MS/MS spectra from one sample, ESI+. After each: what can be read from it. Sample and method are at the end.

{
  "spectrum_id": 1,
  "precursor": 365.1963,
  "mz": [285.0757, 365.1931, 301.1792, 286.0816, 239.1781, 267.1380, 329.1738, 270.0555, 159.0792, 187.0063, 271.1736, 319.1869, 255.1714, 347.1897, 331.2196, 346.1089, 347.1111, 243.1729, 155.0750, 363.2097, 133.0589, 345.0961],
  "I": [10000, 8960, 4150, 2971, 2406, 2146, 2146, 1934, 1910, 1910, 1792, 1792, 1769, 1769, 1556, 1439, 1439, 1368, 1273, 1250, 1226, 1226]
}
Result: Tentative composition C20H29O6+. Eluted at 2.9 min.

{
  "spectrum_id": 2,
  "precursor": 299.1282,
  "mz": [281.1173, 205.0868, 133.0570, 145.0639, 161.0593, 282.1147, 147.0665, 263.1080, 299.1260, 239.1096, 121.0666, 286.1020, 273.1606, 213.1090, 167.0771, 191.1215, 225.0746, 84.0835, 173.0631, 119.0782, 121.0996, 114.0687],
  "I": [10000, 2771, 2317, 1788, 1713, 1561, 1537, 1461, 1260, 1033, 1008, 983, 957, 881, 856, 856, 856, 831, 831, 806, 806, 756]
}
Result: Mass differences fit H2O to 281.1173, 2 H2O to 263.1080. No formula scored well. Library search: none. Eluted at 2.9 min.

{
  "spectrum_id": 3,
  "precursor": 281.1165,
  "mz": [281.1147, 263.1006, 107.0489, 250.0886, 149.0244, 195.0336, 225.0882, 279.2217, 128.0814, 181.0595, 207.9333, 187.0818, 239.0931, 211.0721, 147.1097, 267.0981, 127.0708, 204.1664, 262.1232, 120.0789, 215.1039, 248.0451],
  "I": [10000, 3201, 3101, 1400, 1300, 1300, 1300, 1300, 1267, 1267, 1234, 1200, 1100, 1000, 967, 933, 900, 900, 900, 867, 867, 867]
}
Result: By mass alone: 128.0814 C5H10N3O+, 107.0489 C7H7O+. No formula scored well. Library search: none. Eluted at 2.9 min.

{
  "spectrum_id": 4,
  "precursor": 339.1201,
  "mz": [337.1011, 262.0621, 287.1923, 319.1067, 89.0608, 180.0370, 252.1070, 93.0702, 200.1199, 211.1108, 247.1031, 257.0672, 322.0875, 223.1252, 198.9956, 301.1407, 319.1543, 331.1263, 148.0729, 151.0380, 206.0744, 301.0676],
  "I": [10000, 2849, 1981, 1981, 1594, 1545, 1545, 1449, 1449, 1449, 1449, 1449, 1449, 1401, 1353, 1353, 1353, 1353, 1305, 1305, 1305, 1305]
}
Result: By mass alone: 93.0702 C7H9+. No formula scored well. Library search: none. Eluted at 2.9 min.

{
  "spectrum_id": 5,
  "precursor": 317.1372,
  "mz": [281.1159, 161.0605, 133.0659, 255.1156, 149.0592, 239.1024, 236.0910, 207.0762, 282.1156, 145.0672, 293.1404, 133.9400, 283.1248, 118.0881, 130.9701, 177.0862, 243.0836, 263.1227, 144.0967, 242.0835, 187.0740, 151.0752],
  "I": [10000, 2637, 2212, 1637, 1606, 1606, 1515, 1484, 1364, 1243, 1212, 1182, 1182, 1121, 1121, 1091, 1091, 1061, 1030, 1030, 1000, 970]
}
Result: Tentative composition C18H21O5+. Eluted at 2.9 min.

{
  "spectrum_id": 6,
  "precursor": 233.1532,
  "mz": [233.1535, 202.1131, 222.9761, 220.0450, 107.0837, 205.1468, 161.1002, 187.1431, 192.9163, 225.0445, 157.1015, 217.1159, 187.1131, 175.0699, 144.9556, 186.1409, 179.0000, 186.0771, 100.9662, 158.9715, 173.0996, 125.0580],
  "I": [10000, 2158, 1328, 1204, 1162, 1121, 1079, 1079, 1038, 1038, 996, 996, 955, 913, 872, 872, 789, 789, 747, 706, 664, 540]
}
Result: The ion is C15H21O2+. This scan alone may not settle the call. Eluted at 3.0 min.

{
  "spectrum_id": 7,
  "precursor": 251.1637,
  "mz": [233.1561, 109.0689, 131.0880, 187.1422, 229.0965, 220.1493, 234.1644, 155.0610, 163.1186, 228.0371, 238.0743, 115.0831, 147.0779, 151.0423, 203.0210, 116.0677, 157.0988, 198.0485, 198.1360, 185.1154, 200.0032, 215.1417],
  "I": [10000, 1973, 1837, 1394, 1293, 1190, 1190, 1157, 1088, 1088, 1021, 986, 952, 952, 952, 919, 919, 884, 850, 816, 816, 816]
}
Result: Tentative composition C15H23O3+. Some main peaks are unassigned, so the spectrum may be mixed. Eluted at 3.0 min.

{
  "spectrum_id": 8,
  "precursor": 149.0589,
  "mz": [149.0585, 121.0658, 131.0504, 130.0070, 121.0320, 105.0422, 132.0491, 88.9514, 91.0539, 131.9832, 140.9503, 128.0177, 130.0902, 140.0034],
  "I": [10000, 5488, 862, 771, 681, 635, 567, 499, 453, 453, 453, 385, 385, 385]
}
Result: The ion is C9H9O2+. This scan alone may not settle the call. Eluted at 3.0 min.

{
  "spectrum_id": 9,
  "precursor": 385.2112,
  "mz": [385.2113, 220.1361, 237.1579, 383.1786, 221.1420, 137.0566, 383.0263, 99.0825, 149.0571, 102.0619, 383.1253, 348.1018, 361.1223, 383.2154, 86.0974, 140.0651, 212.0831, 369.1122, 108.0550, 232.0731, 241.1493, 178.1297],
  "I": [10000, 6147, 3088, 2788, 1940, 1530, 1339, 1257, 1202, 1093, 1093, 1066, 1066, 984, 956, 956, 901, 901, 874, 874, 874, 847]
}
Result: Tentative composition C22H29N2O4+. Eluted at 3.1 min.

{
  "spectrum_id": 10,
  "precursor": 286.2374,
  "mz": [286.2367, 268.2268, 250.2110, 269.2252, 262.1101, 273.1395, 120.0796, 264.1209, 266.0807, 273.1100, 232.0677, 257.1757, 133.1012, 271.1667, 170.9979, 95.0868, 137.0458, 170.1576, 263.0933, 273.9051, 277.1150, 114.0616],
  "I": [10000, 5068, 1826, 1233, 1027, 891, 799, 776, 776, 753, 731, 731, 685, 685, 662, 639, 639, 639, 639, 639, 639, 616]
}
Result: The ion is C16H32NO3+. Eluted at 3.1 min.

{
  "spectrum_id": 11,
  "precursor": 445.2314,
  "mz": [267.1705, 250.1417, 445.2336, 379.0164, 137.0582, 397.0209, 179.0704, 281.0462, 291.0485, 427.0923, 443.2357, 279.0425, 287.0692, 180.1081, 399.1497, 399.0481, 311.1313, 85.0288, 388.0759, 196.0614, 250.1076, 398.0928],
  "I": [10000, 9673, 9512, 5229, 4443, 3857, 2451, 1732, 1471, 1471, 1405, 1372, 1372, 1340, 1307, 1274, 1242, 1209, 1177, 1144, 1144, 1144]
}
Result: Tentative composition C24H33N2O6+. Eluted at 3.1 min.

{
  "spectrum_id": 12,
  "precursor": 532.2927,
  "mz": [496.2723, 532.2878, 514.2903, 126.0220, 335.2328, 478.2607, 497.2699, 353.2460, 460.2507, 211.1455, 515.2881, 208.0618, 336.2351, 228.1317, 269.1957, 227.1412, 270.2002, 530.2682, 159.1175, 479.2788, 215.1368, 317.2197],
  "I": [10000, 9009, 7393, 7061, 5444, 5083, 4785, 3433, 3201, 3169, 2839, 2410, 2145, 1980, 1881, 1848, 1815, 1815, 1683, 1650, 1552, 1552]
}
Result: Mass differences fit 2 H2O to 496.2723, 3 H2O to 478.2607. No formula scored well. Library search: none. Eluted at 3.2 min.

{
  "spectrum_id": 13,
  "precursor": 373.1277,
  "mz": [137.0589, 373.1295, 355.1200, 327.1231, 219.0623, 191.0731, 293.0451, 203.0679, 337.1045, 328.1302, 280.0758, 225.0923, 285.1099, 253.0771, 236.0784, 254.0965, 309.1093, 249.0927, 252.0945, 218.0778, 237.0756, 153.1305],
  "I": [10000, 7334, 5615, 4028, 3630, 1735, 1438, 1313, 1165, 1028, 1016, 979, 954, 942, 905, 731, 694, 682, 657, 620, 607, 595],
  "label": ["C8H9O2+", "C20H21O7+ (precursor)", "", "C19H19O5+ (loss of CH2O2)", "", "", "C17H9O5+ (loss of C3H12O2)", "", "C20H17O5+ (loss of 2 H2O)", "C19H20O5+•", "", "", "", "", "", "", "", "", "", "", "C12H13O5+ (loss of C8H8O2)", ""]
}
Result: Ion C20H21O7+, likely [M+H]+ of C20H20O7; structure open. This scan alone may not settle the call. Estimated probability 0.82. Eluted at 3.2 min.

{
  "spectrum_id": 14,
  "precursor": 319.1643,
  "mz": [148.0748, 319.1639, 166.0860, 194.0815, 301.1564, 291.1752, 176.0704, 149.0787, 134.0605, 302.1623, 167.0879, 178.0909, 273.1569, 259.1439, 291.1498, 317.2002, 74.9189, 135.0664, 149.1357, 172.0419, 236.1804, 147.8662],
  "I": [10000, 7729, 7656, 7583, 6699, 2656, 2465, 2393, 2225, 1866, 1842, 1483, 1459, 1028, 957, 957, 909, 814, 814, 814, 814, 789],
  "label": ["C9H10NO+ (loss of C8H13NO3)", "C17H23N2O4+ (precursor)", "C9H12NO2+ (loss of C8H11NO2)", "C10H12NO3+ (loss of C7H11NO)", "", "", "C10H10NO2+ (loss of C7H13NO2)", "", "C8H8NO+ (loss of C9H15NO3)", "", "", "", "", "C15H19N2O2+ (loss of C2H4O2)", "", "", "", "", "", "", "", ""]
}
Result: Ion C17H23N2O4+, likely [M+H]+ of C17H22N2O4; structure open. This scan alone may not settle the call. Estimated probability 0.77. Eluted at 3.2 min.
Possible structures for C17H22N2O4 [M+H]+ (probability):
  0.11 CCc1c(Cc2[nH]c(C(=O)O)c(C)c2CC)[nH]c(C(=O)O)c1C
  0.89 other

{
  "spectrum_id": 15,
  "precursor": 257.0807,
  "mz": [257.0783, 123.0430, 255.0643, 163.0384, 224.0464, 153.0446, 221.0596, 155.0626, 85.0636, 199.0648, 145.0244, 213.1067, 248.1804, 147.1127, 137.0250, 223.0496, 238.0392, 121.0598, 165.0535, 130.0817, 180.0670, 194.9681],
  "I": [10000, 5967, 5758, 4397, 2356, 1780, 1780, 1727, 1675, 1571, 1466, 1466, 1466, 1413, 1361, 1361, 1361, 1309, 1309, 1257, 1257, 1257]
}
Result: Ion C15H13O4+, likely [M+H]+ of C15H12O4; structure open. Eluted at 3.3 min.

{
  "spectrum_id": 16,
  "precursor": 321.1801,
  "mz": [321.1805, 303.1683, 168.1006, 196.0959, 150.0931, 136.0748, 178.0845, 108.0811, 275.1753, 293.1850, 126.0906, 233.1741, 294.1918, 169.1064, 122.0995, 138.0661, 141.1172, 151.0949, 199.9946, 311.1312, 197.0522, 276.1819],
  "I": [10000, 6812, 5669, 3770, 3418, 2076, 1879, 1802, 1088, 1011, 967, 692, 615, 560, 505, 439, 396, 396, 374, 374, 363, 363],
  "label": ["C17H25N2O4+ (precursor)", "C17H23N2O3+ (loss of H2O)", "C9H14NO2+ (loss of C8H11NO2)", "C10H14NO3+ (loss of C7H11NO)", "", "C8H10NO+ (loss of C9H15NO3)", "", "C7H10N+", "C16H23N2O2+ (loss of CH2O2)", "C16H25N2O3+ (loss of CO)", "C7H12NO+ (loss of C10H13NO3)", "", "", "", "", "", "", "", "", "", "", ""]
}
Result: Ion C17H25N2O4+, likely [M+H]+ of C17H24N2O4; structure open. Estimated probability 0.87. Eluted at 3.5 min.

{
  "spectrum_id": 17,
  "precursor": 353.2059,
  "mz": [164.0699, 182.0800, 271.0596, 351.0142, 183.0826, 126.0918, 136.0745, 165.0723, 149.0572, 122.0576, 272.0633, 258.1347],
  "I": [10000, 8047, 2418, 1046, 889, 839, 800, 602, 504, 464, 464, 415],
  "label": ["C9H10NO2+ (loss of C9H19NO3)", "C9H12NO3+ (loss of C9H17NO2)", "", "", "", "C7H12NO+", "C8H10NO+", "", "", "", "", ""]
}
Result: The ion is C18H29N2O5+. This scan alone may not settle the call. Estimated probability 0.91. Eluted at 3.5 min.
Possible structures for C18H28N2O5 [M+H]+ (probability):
  0.24 CC(C)(C)OC(=O)NC(C=CC(=O)OC1CCC1)CC1CCNC1=O
  0.76 other

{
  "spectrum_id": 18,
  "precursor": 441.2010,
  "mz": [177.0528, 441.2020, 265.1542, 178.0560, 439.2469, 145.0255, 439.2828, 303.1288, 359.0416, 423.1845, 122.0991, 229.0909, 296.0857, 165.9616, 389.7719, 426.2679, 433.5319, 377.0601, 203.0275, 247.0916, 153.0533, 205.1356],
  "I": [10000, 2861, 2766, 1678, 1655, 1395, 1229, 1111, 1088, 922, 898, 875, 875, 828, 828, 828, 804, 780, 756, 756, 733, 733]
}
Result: Tentative composition C24H29N2O6+. Some main peaks are unassigned, so the spectrum may be mixed. Eluted at 3.5 min.

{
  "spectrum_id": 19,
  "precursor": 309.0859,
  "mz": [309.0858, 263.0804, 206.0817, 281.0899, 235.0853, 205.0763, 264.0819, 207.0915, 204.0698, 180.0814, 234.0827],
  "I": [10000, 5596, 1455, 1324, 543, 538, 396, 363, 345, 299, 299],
  "label": ["C17H13N2O4+ (precursor)", "C16H11N2O2+ (loss of CH2O2)", "", "C16H13N2O3+ (loss of CO)", "C15H11N2O+ (loss of C2H2O3)", "C14H9N2+ (loss of C3H4O4)", "", "C14H11N2+ (loss of C3H2O4)", "", "", ""]
}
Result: [M+H]+ of C17H12N2O4; a weak lead is Flazin, O=C(O)c1cc2c([nH]c3ccccc32)c(-c2ccc(CO)o2)n1 or something close to it. Estimated probability 0.52. Eluted at 3.6 min.
Possible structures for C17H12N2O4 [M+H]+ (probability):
  0.47 Flazin, O=C(O)c1cc2c([nH]c3ccccc32)c(-c2ccc(CO)o2)n1
  0.53 other

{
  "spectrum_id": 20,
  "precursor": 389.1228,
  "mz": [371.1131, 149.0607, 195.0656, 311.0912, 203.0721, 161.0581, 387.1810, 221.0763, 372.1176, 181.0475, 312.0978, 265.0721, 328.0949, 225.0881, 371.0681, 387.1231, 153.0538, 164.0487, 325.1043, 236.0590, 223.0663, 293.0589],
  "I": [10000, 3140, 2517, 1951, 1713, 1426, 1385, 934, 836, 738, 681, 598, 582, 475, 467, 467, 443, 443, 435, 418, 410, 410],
  "label": ["C20H19O7+ (loss of H2O)", "", "C10H11O4+ (loss of C10H10O4)", "C18H15O5+ (loss of C2H6O3)", "", "", "", "", "", "", "", "", "", "", "", "", "C8H9O3+", "", "", "", "", ""]
}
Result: Tentative composition C20H21O8+. This spectrum alone may not be enough to confirm it. Estimated probability 0.57. Eluted at 3.6 min.
Possible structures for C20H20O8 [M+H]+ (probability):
  0.20 COc1cc(C2OC(O)C3C(c4ccc(O)c(OC)c4)OC(=O)C23)ccc1O
  0.80 other

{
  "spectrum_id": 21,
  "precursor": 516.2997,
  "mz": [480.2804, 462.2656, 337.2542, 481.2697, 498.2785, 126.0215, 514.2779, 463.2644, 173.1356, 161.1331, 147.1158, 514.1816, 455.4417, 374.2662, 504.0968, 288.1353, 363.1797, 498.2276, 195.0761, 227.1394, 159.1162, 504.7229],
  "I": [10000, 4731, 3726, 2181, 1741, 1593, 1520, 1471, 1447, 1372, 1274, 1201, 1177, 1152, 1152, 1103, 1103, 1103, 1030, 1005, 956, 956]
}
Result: The ion is C26H46NO7S+. Eluted at 3.6 min.

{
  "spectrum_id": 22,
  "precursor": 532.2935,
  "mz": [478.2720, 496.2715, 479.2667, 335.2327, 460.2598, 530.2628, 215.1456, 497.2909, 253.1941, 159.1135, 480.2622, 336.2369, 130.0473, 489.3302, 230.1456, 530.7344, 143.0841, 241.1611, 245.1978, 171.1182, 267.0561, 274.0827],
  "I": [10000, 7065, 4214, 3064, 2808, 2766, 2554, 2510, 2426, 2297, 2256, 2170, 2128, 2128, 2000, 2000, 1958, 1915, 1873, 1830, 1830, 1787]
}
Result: The ion is C26H46NO8S+. This scan alone may not settle the call. Eluted at 3.7 min.

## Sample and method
Sample origin: Mus musculus
Acquired on: Bruker impact HD (Q-TOF)
Sample: material: feces; time: embryonic day 17.5
Study: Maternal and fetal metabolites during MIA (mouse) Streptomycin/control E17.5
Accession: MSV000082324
